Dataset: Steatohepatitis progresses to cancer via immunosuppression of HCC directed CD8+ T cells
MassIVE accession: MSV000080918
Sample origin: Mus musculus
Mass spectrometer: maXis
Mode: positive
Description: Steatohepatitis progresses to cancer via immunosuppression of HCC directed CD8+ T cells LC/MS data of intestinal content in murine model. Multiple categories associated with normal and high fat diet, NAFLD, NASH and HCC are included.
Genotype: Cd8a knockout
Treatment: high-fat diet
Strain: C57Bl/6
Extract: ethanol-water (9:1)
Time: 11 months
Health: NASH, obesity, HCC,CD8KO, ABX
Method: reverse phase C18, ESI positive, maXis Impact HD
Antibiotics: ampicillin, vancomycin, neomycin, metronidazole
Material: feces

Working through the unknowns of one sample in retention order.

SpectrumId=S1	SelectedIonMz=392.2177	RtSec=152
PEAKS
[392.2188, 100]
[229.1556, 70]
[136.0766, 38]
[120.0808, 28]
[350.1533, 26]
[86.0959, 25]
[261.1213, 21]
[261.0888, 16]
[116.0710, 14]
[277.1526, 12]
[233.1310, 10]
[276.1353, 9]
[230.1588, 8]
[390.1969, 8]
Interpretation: Tentatively Tyr-Pro-Ile, CCC(C)C(NC(=O)C1CCCN1C(=O)C(N)Cc1ccc(O)cc1)C(=O)O or a related isomer (C20H29N3O5, [M+H]+). Estimated probability 0.50.
Ranked candidates for C20H29N3O5 [M+H]+: Tyr-Pro-Ile, CCC(C)C(NC(=O)C1CCCN1C(=O)C(N)Cc1ccc(O)cc1)C(=O)O, p=0.07; Tyr-Pro-Leu, CC(C)CC(NC(=O)C1CCCN1C(=O)C(N)Cc1ccc(O)cc1)C(=O)O, p=0.04; none of these, p=0.89
Annotated peaks: 86.0959 = C5H12N+; 116.0710 = C5H10NO2+; 120.0808 = C8H10N+; 136.0766 = C8H10NO+; 229.1556 = C11H21N2O3+; 233.1310 = C18H17+; 261.0888 = C13H13N2O4+; 261.1213 = C14H17N2O3+; 277.1526 = C15H21N2O3+; 392.2188 = precursor

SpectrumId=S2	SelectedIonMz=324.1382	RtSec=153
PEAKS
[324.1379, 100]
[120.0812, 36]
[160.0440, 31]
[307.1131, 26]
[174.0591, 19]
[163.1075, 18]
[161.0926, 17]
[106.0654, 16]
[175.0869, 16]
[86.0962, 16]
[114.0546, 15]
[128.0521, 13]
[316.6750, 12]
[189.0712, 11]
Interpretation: Tentatively CC1(C)SC(CNC(=O)C(N)c2ccccc2)NC1C(=O)O (C15H21N3O3S, [M+H]+). Estimated probability 0.53.
Ranked candidates for C15H21N3O3S [M+H]+: CC1(C)SC(CNC(=O)C(N)c2ccccc2)NC1C(=O)O, p=0.53; none of these, p=0.47
Annotated peaks: 86.0962 = C5H12N+; 106.0654 = C7H8N+; 114.0546 = C5H8NO2+; 120.0812 = C8H10N+; 128.0521 = C6H10NS+; 160.0440 = C6H10NO2S+; 161.0926 = C6H13N2O3+; 163.1075 = C6H15N2O3+; 174.0591 = C7H12NO2S+; 175.0869 = C10H11N2O+; 307.1131 = C15H19N2O3S+ (NH3 lost); 324.1379 = precursor

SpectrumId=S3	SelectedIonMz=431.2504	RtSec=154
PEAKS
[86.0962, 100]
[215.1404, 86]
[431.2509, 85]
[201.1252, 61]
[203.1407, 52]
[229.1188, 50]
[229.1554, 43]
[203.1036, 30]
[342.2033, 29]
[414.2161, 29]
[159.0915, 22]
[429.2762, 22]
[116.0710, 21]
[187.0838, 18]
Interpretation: C19H35N4O7+; most likely C19H34N4O7 as [M+H]+. No structure assigned. A better scan would help confirm this. Estimated probability 0.92.
Annotated peaks: 86.0962 = C5H12N+; 116.0710 = C5H10NO2+; 159.0915 = C10H11N2+; 203.1036 = C8H15N2O4+; 215.1404 = C10H19N2O3+; 229.1188 = C10H17N2O4+; 229.1554 = C11H21N2O3+; 342.2033 = C16H28N3O5+ (C3H7NO2 lost); 431.2509 = precursor

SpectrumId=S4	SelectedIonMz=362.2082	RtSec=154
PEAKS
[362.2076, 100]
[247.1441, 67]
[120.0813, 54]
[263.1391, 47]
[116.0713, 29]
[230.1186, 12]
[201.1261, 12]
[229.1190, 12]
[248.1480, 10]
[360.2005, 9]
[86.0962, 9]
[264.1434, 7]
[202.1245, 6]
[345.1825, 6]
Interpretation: Tentatively Val-Phe-Pro, CC(C)C(N)C(=O)NC(Cc1ccccc1)C(=O)N1CCCC1C(=O)O or a related isomer (C19H27N3O4, [M+H]+). Estimated probability 0.51.
Annotated peaks: 86.0962 = C5H12N+; 116.0713 = C5H10NO2+; 120.0813 = C8H10N+; 201.1261 = C14H17O+; 202.1245 = C13H16NO+; 229.1190 = C10H17N2O4+; 230.1186 = C14H16NO2+; 247.1441 = C14H19N2O2+; 263.1391 = C14H19N2O3+ (C5H9NO lost); 345.1825 = C19H25N2O4+ (NH3 lost); 362.2076 = precursor

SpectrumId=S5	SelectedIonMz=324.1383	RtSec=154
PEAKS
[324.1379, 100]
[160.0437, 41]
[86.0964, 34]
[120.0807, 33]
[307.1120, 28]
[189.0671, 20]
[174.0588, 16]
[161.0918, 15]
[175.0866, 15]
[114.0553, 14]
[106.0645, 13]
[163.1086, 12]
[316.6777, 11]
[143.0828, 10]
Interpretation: Tentatively CC1(C)SC(CNC(=O)C(N)c2ccccc2)NC1C(=O)O (C15H21N3O3S, [M+H]+). Estimated probability 0.52.
Ranked candidates for C15H21N3O3S [M+H]+: CC1(C)SC(CNC(=O)C(N)c2ccccc2)NC1C(=O)O, p=0.52; none of these, p=0.48
Annotated peaks: 86.0964 = C5H12N+; 106.0645 = C7H8N+; 114.0553 = C5H8NO2+; 120.0807 = C8H10N+; 143.0828 = C6H11N2O2+; 160.0437 = C6H10NO2S+; 161.0918 = C6H13N2O3+; 163.1086 = C6H15N2O3+; 174.0588 = C7H12NO2S+; 175.0866 = C10H11N2O+; 307.1120 = C15H19N2O3S+ (NH3 lost); 324.1379 = precursor

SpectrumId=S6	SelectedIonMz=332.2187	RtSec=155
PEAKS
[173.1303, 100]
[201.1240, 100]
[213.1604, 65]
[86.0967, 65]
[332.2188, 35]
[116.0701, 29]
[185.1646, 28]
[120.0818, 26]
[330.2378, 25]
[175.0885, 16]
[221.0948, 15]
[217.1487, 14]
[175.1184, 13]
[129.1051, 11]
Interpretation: C15H30N3O5+; most likely C15H29N3O5 as [M+H]+. No structure assigned. A better scan would help confirm this. Estimated probability 0.91.
Annotated peaks: 86.0967 = C5H12N+; 116.0701 = C5H10NO2+; 120.0818 = C8H10N+; 185.1646 = C10H21N2O+; 201.1240 = C9H17N2O3+; 213.1604 = C11H21N2O2+; 332.2188 = precursor

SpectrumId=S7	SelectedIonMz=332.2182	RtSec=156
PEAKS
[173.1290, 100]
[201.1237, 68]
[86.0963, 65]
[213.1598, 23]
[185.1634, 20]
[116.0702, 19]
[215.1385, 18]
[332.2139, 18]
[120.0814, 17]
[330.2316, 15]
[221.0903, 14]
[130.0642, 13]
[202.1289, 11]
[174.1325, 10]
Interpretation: Ion formula probably C15H30N3O5+. Estimated probability 0.60.
Ranked candidates for C15H29N3O5 [M+H]+: Ser-Ile-Ile, CCC(C)C(NC(=O)C(NC(=O)C(N)CO)C(C)CC)C(=O)O, p=0.19; Ser-Leu-Leu, CC(C)CC(NC(=O)C(CC(C)C)NC(=O)C(N)CO)C(=O)O, p=0.15; Ser-Ile-Leu, CCC(C)C(NC(=O)C(N)CO)C(=O)NC(CC(C)C)C(=O)O, p=0.07; Ser-Leu-Ile, CCC(C)C(NC(=O)C(CC(C)C)NC(=O)C(N)CO)C(=O)O, p=0.06; Leu-Val-Thr, CC(C)CC(N)C(=O)NC(C(=O)NC(C(=O)O)C(C)O)C(C)C, p=0.04; none of these, p=0.49
Annotated peaks: 86.0963 = C5H12N+; 116.0702 = C5H10NO2+; 120.0814 = C8H10N+; 130.0642 = C9H8N+; 173.1290 = C8H17N2O2+; 185.1634 = C10H21N2O+; 201.1237 = C9H17N2O3+; 213.1598 = C11H21N2O2+; 215.1385 = C10H19N2O3+; 332.2139 = precursor

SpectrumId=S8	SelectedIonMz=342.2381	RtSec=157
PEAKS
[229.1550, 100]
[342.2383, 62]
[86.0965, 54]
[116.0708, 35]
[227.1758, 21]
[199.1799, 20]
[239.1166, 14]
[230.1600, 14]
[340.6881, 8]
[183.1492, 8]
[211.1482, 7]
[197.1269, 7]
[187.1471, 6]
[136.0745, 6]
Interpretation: Tentatively Ile-Leu-Pro, CCC(C)C(N)C(=O)NC(CC(C)C)C(=O)N1CCCC1C(=O)O or a related isomer (C17H31N3O4, [M+H]+). Estimated probability 0.50.
Annotated peaks: 86.0965 = C5H12N+; 116.0708 = C5H10NO2+; 136.0745 = C8H10NO+; 183.1492 = C10H19N2O+; 187.1471 = C14H19+; 197.1269 = C10H17N2O2+; 199.1799 = C11H23N2O+; 211.1482 = C16H19+; 227.1758 = C12H23N2O2+; 229.1550 = C11H21N2O3+; 342.2383 = precursor

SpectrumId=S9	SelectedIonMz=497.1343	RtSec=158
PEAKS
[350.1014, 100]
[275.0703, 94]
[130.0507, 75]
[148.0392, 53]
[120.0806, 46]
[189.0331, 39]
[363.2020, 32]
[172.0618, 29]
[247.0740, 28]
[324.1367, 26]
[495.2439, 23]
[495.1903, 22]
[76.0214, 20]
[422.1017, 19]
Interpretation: C20H25N4O9S+; most likely C20H24N4O9S as [M+H]+. No structure assigned. Likely class: Carboxylic acids and derivatives. Estimated probability 0.76.
Annotated peaks: 76.0214 = C2H6NS+; 120.0806 = C8H10N+; 130.0507 = C5H8NO3+; 148.0392 = C8H6NO2+; 172.0618 = C7H10NO4+; 422.1017 = C18H20N3O7S+ (C2H5NO2 lost)

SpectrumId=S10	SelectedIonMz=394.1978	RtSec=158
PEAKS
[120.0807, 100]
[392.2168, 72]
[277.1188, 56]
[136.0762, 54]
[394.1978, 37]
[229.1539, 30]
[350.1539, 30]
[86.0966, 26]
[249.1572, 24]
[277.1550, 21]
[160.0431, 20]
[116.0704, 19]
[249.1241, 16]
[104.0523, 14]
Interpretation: Ion formula probably C19H28N3O6+. A better scan would help confirm this. Estimated probability 0.72.
Ranked candidates for C19H27N3O6 [M+H]+: Asp-Leu-Phe, CC(C)CC(NC(=O)C(N)CC(=O)O)C(=O)NC(Cc1ccccc1)C(=O)O, p=0.09; Leu-Asp-Phe, CC(C)CC(N)C(=O)NC(CC(=O)O)C(=O)NC(Cc1ccccc1)C(=O)O, p=0.08; Ile-Asp-Phe, CCC(C)C(N)C(=O)NC(CC(=O)O)C(=O)NC(Cc1ccccc1)C(=O)O, p=0.04; none of these, p=0.79
Annotated peaks: 86.0966 = C5H12N+; 116.0704 = C5H10NO2+; 120.0807 = C8H10N+; 136.0762 = C8H10NO+; 229.1539 = C11H21N2O3+; 249.1241 = C13H17N2O3+; 277.1188 = C14H17N2O4+; 277.1550 = C15H21N2O3+; 394.1978 = precursor

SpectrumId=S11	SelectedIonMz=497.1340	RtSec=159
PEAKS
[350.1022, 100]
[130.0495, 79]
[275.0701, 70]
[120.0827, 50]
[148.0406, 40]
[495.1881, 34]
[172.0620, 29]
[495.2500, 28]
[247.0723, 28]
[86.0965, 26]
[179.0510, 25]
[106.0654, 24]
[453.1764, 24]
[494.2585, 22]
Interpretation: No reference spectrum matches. Formula: undetermined. By mass alone: 106.0654 C7H8N+, 86.0965 C5H12N+. Often a marker: 86.0965 (leucine or isoleucine immonium); isomers are possible.

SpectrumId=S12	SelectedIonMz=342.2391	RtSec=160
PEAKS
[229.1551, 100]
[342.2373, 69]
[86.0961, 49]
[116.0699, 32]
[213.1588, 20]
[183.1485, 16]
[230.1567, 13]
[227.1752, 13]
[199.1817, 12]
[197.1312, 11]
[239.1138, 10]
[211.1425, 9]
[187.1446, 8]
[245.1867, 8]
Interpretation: Tentatively Ile-Leu-Pro, CCC(C)C(N)C(=O)NC(CC(C)C)C(=O)N1CCCC1C(=O)O or a related isomer (C17H31N3O4, [M+H]+). Estimated probability 0.50.
Annotated peaks: 86.0961 = C5H12N+; 116.0699 = C5H10NO2+; 183.1485 = C10H19N2O+; 187.1446 = C9H19N2O2+; 197.1312 = C15H17+; 199.1817 = C11H23N2O+; 211.1425 = C11H19N2O2+; 213.1588 = C11H21N2O2+; 227.1752 = C12H23N2O2+; 229.1551 = C11H21N2O3+; 245.1867 = C12H25N2O3+ (C5H7NO lost); 342.2373 = precursor

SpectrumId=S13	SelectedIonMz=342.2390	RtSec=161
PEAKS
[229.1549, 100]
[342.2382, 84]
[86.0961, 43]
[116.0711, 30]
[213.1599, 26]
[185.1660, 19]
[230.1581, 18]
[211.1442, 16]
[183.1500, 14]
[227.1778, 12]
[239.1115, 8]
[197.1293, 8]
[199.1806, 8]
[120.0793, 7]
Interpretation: Tentatively diprotin A, CCC(C)C(N)C(=O)N1CCCC1C(=O)NC(C(=O)O)C(C)CC or a related isomer (C17H31N3O4, [M+H]+). Estimated probability 0.60.
Ranked candidates for C17H31N3O4 [M+H]+: diprotin A, CCC(C)C(N)C(=O)N1CCCC1C(=O)NC(C(=O)O)C(C)CC, p=0.15; none of these, p=0.85
Annotated peaks: 86.0961 = C5H12N+; 116.0711 = C5H10NO2+; 120.0793 = C8H10N+; 183.1500 = C10H19N2O+; 185.1660 = C10H21N2O+; 197.1293 = C10H17N2O2+; 199.1806 = C11H23N2O+; 211.1442 = C11H19N2O2+; 213.1599 = C11H21N2O2+; 229.1549 = C11H21N2O3+; 342.2382 = precursor

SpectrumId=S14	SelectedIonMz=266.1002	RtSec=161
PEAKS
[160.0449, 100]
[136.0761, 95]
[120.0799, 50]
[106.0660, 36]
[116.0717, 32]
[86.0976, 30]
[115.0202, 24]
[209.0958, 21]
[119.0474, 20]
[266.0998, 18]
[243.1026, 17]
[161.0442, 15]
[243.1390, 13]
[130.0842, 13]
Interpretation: Ion formula probably C11H17NNaO5+. This ion alone may not settle the call. Estimated probability 0.74.
Annotated peaks: 86.0976 = C5H12N+; 106.0660 = C7H8N+; 116.0717 = C5H10NO2+; 136.0761 = C8H10NO+; 161.0442 = C6H9O5+; 266.0998 = precursor

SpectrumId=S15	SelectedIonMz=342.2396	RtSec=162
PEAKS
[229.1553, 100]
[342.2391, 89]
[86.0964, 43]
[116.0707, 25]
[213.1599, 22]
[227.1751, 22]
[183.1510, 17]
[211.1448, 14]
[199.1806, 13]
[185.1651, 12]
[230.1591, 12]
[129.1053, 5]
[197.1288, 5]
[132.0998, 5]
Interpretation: Tentatively diprotin A, CCC(C)C(N)C(=O)N1CCCC1C(=O)NC(C(=O)O)C(C)CC or a related isomer (C17H31N3O4, [M+H]+). Likely class: Carboxylic acids and derivatives. Estimated probability 0.60.
Ranked candidates for C17H31N3O4 [M+H]+: diprotin A, CCC(C)C(N)C(=O)N1CCCC1C(=O)NC(C(=O)O)C(C)CC, p=0.15; none of these, p=0.85
Annotated peaks: 86.0964 = C5H12N+; 116.0707 = C5H10NO2+; 183.1510 = C10H19N2O+; 185.1651 = C10H21N2O+; 197.1288 = C10H17N2O2+; 199.1806 = C11H23N2O+; 211.1448 = C11H19N2O2+; 213.1599 = C11H21N2O2+; 227.1751 = C12H23N2O2+; 229.1553 = C11H21N2O3+; 342.2391 = precursor

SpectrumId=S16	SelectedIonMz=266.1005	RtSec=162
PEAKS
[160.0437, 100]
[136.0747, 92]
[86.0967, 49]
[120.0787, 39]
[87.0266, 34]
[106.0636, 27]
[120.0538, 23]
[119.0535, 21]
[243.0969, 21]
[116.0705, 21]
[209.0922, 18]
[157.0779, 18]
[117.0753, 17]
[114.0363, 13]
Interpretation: Ion formula probably C11H17NNaO5+. This ion alone may not settle the call.

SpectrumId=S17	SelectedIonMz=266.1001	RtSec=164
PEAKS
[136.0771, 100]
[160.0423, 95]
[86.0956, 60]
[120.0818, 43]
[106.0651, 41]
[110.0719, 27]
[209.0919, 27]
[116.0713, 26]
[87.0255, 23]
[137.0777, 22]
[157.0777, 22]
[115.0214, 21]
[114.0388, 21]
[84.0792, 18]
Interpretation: C11H17NNaO5+; most likely C11H17NO5 as [M+Na]+. No structure assigned. This ion alone may not settle the call. Estimated probability 0.72.
Annotated peaks: 84.0792 = C5H10N+; 86.0956 = C5H12N+; 106.0651 = C7H8N+; 116.0713 = C5H10NO2+; 120.0818 = C8H10N+; 136.0771 = C8H10NO+

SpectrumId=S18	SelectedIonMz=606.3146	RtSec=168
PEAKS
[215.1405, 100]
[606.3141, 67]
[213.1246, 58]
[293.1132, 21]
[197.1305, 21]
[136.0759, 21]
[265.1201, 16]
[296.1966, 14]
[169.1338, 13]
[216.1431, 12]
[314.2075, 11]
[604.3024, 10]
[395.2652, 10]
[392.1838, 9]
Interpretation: C29H44N5O9+; most likely C29H43N5O9 as [M+H]+. No structure assigned. Estimated probability 0.80.
Annotated peaks: 136.0759 = C8H10NO+; 169.1338 = C9H17N2O+; 213.1246 = C10H17N2O3+; 293.1132 = C14H17N2O5+; 296.1966 = C15H26N3O3+; 314.2075 = C15H28N3O4+; 392.1838 = C19H26N3O6+; 606.3141 = precursor

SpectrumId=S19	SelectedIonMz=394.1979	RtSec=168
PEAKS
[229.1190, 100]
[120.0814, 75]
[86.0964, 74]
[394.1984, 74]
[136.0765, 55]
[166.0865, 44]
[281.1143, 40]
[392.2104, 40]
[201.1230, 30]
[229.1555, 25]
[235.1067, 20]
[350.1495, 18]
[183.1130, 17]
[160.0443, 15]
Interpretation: C19H28N3O6+; most likely C19H27N3O6 as [M+H]+. No structure assigned. Estimated probability 0.84.
Ranked candidates for C19H27N3O6 [M+H]+: Ile-Asp-Phe, CCC(C)C(N)C(=O)NC(CC(=O)O)C(=O)NC(Cc1ccccc1)C(=O)O, p=0.09; Asp-Leu-Phe, CC(C)CC(NC(=O)C(N)CC(=O)O)C(=O)NC(Cc1ccccc1)C(=O)O, p=0.08; Leu-Asp-Phe, CC(C)CC(N)C(=O)NC(CC(=O)O)C(=O)NC(Cc1ccccc1)C(=O)O, p=0.08; Asp-Ile-Phe, CCC(C)C(NC(=O)C(N)CC(=O)O)C(=O)NC(Cc1ccccc1)C(=O)O, p=0.05; Glu-Val-Phe, CC(C)C(NC(=O)C(N)CCC(=O)O)C(=O)NC(Cc1ccccc1)C(=O)O, p=0.03; none of these, p=0.67
Annotated peaks: 86.0964 = C5H12N+; 120.0814 = C8H10N+; 136.0765 = C8H10NO+; 166.0865 = C9H12NO2+; 183.1130 = C9H15N2O2+; 201.1230 = C9H17N2O3+; 229.1190 = C10H17N2O4+; 229.1555 = C11H21N2O3+; 235.1067 = C12H15N2O3+; 394.1984 = precursor

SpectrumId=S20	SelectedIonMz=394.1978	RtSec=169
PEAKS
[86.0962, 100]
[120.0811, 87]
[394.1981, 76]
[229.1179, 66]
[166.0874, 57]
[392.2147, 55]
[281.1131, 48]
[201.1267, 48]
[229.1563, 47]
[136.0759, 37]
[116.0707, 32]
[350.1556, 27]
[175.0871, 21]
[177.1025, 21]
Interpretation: C19H28N3O6+; most likely C19H27N3O6 as [M+H]+. No structure assigned. Estimated probability 0.75.
Ranked candidates for C19H27N3O6 [M+H]+: Asp-Leu-Phe, CC(C)CC(NC(=O)C(N)CC(=O)O)C(=O)NC(Cc1ccccc1)C(=O)O, p=0.15; Leu-Asp-Phe, CC(C)CC(N)C(=O)NC(CC(=O)O)C(=O)NC(Cc1ccccc1)C(=O)O, p=0.12; Ile-Asp-Phe, CCC(C)C(N)C(=O)NC(CC(=O)O)C(=O)NC(Cc1ccccc1)C(=O)O, p=0.06; CC(C)CC(NC(=O)C(CO)NC=O)C(=O)NC(Cc1ccccc1)C(=O)O (in silico), p=0.03; none of these, p=0.64
Annotated peaks: 86.0962 = C5H12N+; 116.0707 = C5H10NO2+; 120.0811 = C8H10N+; 136.0759 = C8H10NO+; 166.0874 = C9H12NO2+; 175.0871 = C10H11N2O+; 177.1025 = C10H13N2O+; 201.1267 = C14H17O+; 229.1179 = C10H17N2O4+; 281.1131 = C13H17N2O5+; 394.1981 = precursor

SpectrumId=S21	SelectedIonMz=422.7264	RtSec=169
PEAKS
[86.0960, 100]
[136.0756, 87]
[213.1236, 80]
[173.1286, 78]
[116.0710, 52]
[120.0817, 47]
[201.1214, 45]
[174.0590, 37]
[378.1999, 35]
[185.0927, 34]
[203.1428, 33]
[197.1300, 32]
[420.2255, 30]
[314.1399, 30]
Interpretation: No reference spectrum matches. Formula: undetermined. By mass alone: 116.0710 C5H10NO2+, 86.0960 C5H12N+. Often a marker: 86.0960 (leucine or isoleucine immonium); isomers are possible.

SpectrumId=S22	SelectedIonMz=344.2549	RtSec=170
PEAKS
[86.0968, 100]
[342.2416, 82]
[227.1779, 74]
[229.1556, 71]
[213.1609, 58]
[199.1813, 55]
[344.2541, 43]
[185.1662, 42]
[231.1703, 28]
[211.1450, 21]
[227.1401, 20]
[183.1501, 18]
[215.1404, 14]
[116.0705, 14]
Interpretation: Tentatively Leu-Ile-Val, CCC(C)C(NC(=O)C(N)CC(C)C)C(=O)NC(C(=O)O)C(C)C or a related isomer (C17H33N3O4, [M+H]+). Estimated probability 0.51.
Annotated peaks: 86.0968 = C5H12N+; 116.0705 = C5H10NO2+; 183.1501 = C10H19N2O+; 185.1662 = C10H21N2O+; 199.1813 = C11H23N2O+; 211.1450 = C11H19N2O2+; 213.1609 = C11H21N2O2+; 215.1404 = C10H19N2O3+; 227.1401 = C11H19N2O3+; 229.1556 = C11H21N2O3+; 231.1703 = C11H23N2O3+; 344.2541 = precursor

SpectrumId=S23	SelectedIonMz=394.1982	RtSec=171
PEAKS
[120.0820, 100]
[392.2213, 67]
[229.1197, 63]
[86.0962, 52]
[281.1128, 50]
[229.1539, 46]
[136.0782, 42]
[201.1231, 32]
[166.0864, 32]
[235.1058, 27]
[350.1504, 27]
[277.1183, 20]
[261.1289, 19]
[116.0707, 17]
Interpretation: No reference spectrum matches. Formula: undetermined. By mass alone: 116.0707 C5H10NO2+, 86.0962 C5H12N+. Often a marker: 86.0962 (leucine or isoleucine immonium); isomers are possible.

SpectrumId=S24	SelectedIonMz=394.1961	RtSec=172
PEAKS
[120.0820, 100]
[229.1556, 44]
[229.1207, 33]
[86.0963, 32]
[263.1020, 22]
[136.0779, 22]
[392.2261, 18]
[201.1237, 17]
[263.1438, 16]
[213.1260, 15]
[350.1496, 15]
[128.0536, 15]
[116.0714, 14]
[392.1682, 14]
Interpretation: C19H28N3O6+; most likely C19H27N3O6 as [M+H]+. No structure assigned. A better scan would help confirm this. Estimated probability 0.92.
Ranked candidates for C19H27N3O6 [M+H]+: Ile-Asp-Phe, CCC(C)C(N)C(=O)NC(CC(=O)O)C(=O)NC(Cc1ccccc1)C(=O)O, p=0.06; Leu-Asp-Phe, CC(C)CC(N)C(=O)NC(CC(=O)O)C(=O)NC(Cc1ccccc1)C(=O)O, p=0.05; none of these, p=0.89
Annotated peaks: 86.0963 = C5H12N+; 116.0714 = C5H10NO2+; 120.0820 = C8H10N+; 201.1237 = C9H17N2O3+; 229.1556 = C11H21N2O3+; 263.1020 = C13H15N2O4+

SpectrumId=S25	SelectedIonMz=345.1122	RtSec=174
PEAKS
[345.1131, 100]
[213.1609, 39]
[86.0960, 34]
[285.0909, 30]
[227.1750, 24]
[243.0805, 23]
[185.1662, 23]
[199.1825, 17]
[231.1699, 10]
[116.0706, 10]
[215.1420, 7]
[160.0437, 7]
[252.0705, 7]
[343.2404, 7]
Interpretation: Ion formula probably C14H21N2O6S+. Estimated probability 0.56.
Annotated peaks: 86.0960 = C5H12N+; 116.0706 = C5H10NO2+; 160.0437 = C6H10NO2S+; 213.1609 = C11H21N2O2+; 243.0805 = C10H15N2O3S+; 252.0705 = C12H14NO3S+ (C2H7NO3 lost); 285.0909 = C12H17N2O4S+ (C2H4O2 lost); 345.1131 = precursor

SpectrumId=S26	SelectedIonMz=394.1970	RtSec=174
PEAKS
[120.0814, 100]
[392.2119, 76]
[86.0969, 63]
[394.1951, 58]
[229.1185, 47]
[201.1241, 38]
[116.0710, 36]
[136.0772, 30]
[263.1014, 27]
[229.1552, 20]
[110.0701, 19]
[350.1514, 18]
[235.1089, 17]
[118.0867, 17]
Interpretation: Ion formula probably C19H28N3O6+. Estimated probability 0.58.
Ranked candidates for C19H27N3O6 [M+H]+: Phe-Asp-Ile, CCC(C)C(NC(=O)C(CC(=O)O)NC(=O)C(N)Cc1ccccc1)C(=O)O, p=0.07; Asp-Leu-Phe, CC(C)CC(NC(=O)C(N)CC(=O)O)C(=O)NC(Cc1ccccc1)C(=O)O, p=0.06; Phe-Asp-Leu, CC(C)CC(NC(=O)C(CC(=O)O)NC(=O)C(N)Cc1ccccc1)C(=O)O, p=0.05; Leu-Asp-Phe, CC(C)CC(N)C(=O)NC(CC(=O)O)C(=O)NC(Cc1ccccc1)C(=O)O, p=0.04; Ile-Asp-Phe, CCC(C)C(N)C(=O)NC(CC(=O)O)C(=O)NC(Cc1ccccc1)C(=O)O, p=0.04; none of these, p=0.74
Annotated peaks: 86.0969 = C5H12N+; 110.0701 = C5H8N3+; 116.0710 = C5H10NO2+; 118.0867 = C5H12NO2+; 120.0814 = C8H10N+; 136.0772 = C8H10NO+; 201.1241 = C9H17N2O3+; 229.1185 = C10H17N2O4+; 229.1552 = C11H21N2O3+; 235.1089 = C12H15N2O3+; 263.1014 = C13H15N2O4+; 394.1951 = precursor

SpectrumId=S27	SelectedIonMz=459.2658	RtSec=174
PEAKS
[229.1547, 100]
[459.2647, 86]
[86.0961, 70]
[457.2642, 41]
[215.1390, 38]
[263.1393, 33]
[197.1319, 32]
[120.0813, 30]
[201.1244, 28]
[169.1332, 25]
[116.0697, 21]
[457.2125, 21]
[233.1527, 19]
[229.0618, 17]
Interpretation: Ion formula probably C21H39N4O5S+. A better scan would help confirm this. Estimated probability 0.60.
Annotated peaks: 86.0961 = C5H12N+; 116.0697 = C5H10NO2+; 120.0813 = C8H10N+; 169.1332 = C9H17N2O+; 197.1319 = C15H17+; 201.1244 = C9H17N2O3+; 215.1390 = C10H19N2O3+; 229.1547 = C11H21N2O3+; 233.1527 = C15H21O2+; 459.2647 = precursor

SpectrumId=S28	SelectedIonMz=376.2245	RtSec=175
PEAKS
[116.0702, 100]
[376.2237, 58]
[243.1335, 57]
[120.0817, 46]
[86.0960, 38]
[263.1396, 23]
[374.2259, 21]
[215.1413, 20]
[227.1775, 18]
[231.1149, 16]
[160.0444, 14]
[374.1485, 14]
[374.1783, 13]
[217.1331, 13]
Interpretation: C20H30N3O4+; most likely C20H29N3O4 as [M+H]+. No structure assigned. Estimated probability 0.82.
Ranked candidates for C20H29N3O4 [M+H]+: Ile-Phe-Pro, CCC(C)C(N)C(=O)NC(Cc1ccccc1)C(=O)N1CCCC1C(=O)O, p=0.20; Leu-Phe-Pro, CC(C)CC(N)C(=O)NC(Cc1ccccc1)C(=O)N1CCCC1C(=O)O, p=0.19; Phe-Ile-Pro, CCC(C)C(NC(=O)C(N)Cc1ccccc1)C(=O)N1CCCC1C(=O)O, p=0.08; Phe-Leu-Pro, CC(C)CC(NC(=O)C(N)Cc1ccccc1)C(=O)N1CCCC1C(=O)O, p=0.03; none of these, p=0.50
Annotated peaks: 86.0960 = C5H12N+; 116.0702 = C5H10NO2+; 120.0817 = C8H10N+; 217.1331 = C13H17N2O+; 243.1335 = C11H19N2O4+; 263.1396 = C14H19N2O3+; 376.2237 = precursor

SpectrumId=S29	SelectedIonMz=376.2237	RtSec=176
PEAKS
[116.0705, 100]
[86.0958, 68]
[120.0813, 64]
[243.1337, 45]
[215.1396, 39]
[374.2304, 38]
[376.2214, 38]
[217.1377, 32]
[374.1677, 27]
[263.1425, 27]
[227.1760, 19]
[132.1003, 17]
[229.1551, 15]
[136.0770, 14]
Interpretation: C20H30N3O4+; most likely C20H29N3O4 as [M+H]+. No structure assigned. Estimated probability 0.80.
Ranked candidates for C20H29N3O4 [M+H]+: Ile-Phe-Pro, CCC(C)C(N)C(=O)NC(Cc1ccccc1)C(=O)N1CCCC1C(=O)O, p=0.29; Leu-Phe-Pro, CC(C)CC(N)C(=O)NC(Cc1ccccc1)C(=O)N1CCCC1C(=O)O, p=0.21; Phe-Ile-Pro, CCC(C)C(NC(=O)C(N)Cc1ccccc1)C(=O)N1CCCC1C(=O)O, p=0.08; Phe-Leu-Pro, CC(C)CC(NC(=O)C(N)Cc1ccccc1)C(=O)N1CCCC1C(=O)O, p=0.04; none of these, p=0.38
Annotated peaks: 86.0958 = C5H12N+; 116.0705 = C5H10NO2+; 120.0813 = C8H10N+; 132.1003 = C6H14NO2+; 136.0770 = C8H10NO+; 215.1396 = C10H19N2O3+; 227.1760 = C12H23N2O2+; 229.1551 = C11H21N2O3+; 243.1337 = C11H19N2O4+; 263.1425 = C19H19O+; 376.2214 = precursor
